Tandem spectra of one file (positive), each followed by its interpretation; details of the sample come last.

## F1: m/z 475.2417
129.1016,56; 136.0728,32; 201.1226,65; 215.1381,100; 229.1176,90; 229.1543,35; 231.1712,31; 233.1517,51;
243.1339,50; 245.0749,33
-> Fragments with one fitting formula: 129.1016 C6H13N2O+. It comes off at 3.2 min.

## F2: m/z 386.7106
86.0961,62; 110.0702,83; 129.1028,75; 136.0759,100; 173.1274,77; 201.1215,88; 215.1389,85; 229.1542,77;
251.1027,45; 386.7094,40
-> Fragments with one fitting formula: 86.0961 C5H12N+. Often a marker: 86.0961 (leucine or isoleucine immonium); isomers are possible. It comes off at 3.2 min.

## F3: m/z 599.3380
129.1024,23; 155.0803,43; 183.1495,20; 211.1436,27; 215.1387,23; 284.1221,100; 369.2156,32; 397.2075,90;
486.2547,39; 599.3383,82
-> Ion C27H47N6O9+, likely [M+H]+ of C27H46N6O9; structure open. It comes off at 3.2 min.
Peak formulas, by exact mass: m/z 129.1024 C6H13N2O+; m/z 155.0803 C7H11N2O2+; m/z 183.1495 C10H19N2O+; m/z 211.1436 C11H19N2O2+; m/z 215.1387 C10H19N2O3+; m/z 397.2075 C18H29N4O6+; m/z 486.2547 C21H36N5O8+; m/z 599.3383 precursor

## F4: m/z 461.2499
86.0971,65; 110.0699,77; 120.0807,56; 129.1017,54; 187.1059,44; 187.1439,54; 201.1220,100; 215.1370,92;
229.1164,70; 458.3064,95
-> Fragments with one fitting formula: 129.1017 C6H13N2O+, 120.0807 C8H10N+. Often a marker: 120.0807 (phenylalanine immonium); isomers are possible. It comes off at 3.2 min.

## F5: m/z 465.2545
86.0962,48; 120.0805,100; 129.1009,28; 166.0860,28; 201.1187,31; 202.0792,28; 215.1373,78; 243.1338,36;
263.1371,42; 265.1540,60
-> Fragments with one fitting formula: 166.0860 C9H12NO2+, 120.0805 C8H10N+, 86.0962 C5H12N+. Often a marker: 120.0805 (phenylalanine immonium); isomers are possible. It comes off at 3.3 min.

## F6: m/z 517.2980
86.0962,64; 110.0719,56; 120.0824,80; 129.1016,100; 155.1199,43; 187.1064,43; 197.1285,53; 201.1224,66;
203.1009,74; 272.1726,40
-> Fragments with one fitting formula: 129.1016 C6H13N2O+, 86.0962 C5H12N+. It comes off at 3.2 min.

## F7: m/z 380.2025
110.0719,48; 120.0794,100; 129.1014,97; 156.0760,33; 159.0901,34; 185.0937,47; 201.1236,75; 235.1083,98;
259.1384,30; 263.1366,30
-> Fragments with one fitting formula: 156.0760 C6H10N3O2+, 129.1014 C6H13N2O+. It comes off at 3.2 min.

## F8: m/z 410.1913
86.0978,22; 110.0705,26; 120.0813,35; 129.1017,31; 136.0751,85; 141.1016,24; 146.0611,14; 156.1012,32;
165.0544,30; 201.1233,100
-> [M+H]+ of C19H27N3O7; a weak lead is Leu-Asp-Tyr, CC(C)CC(N)C(=O)NC(CC(=O)O)C(=O)NC(Cc1ccc(O)cc1)C(=O)O or something close to it. Likely class: Polypeptides. It comes off at 3.2 min.
Peak formulas, by exact mass: m/z 110.0705 C5H8N3+; m/z 120.0813 C8H10N+; m/z 129.1017 C6H13N2O+; m/z 136.0751 C8H10NO+; m/z 141.1016 C7H13N2O+; m/z 156.1012 C8H14NO2+; m/z 165.0544 C9H9O3+; m/z 201.1233 C9H17N2O3+

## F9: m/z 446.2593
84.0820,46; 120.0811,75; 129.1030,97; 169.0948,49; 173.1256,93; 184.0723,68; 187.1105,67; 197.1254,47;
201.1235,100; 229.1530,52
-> Unknown. It comes off at 3.3 min.

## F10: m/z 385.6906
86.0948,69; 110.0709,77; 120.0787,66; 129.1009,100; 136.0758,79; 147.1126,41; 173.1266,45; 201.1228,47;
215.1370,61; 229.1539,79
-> Fragments with one fitting formula: 147.1126 C6H15N2O2+, 110.0709 C5H8N3+. Often a marker: 110.0709 (histidine immonium); isomers are possible. It comes off at 3.2 min.

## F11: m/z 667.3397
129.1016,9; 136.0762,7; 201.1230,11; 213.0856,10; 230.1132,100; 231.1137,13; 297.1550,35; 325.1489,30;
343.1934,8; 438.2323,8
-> Fragments with one fitting formula: 129.1016 C6H13N2O+. It comes off at 3.2 min.

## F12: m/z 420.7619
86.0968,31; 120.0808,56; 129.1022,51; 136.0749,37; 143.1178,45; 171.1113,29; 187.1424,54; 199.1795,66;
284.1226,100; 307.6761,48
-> Fragments with one fitting formula: 143.1178 C7H15N2O+, 136.0749 C8H10NO+, 129.1022 C6H13N2O+, 120.0808 C8H10N+. Often a marker: 136.0749 (tyrosine immonium), 120.0808 (phenylalanine immonium); isomers are possible. It comes off at 3.3 min.

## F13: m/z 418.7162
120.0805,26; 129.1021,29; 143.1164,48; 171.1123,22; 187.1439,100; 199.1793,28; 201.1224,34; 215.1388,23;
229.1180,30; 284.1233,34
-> Fragments with one fitting formula: 171.1123 C8H15N2O2+, 129.1021 C6H13N2O+, 120.0805 C8H10N+. Often a marker: 120.0805 (phenylalanine immonium); isomers are possible. It comes off at 3.2 min.

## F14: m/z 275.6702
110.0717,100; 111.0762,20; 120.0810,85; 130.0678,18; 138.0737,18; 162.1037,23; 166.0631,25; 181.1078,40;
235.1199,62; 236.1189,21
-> Unassigned. It comes off at 3.2 min.

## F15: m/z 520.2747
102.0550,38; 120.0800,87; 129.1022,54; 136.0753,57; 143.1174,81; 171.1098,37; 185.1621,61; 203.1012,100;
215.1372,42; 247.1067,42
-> Tentative composition C25H38N5O7+. A better scan would help confirm this. It comes off at 3.3 min.
Peak formulas, by exact mass: m/z 102.0550 C4H8NO2+; m/z 120.0800 C8H10N+; m/z 129.1022 C6H13N2O+; m/z 136.0753 C8H10NO+; m/z 143.1174 C7H15N2O+; m/z 203.1012 C8H15N2O4+; m/z 247.1067 C13H15N2O3+

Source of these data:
Organism: Homo sapiens
MS platform: maXis
Clinical group: cystic fibrosis
Method: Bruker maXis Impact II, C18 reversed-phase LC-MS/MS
Extract: ethyl acetate and methanol
Material: sputum
Study: Longitudinal CF Sputum Samples
Tags: Cystic Fibrosis
Repository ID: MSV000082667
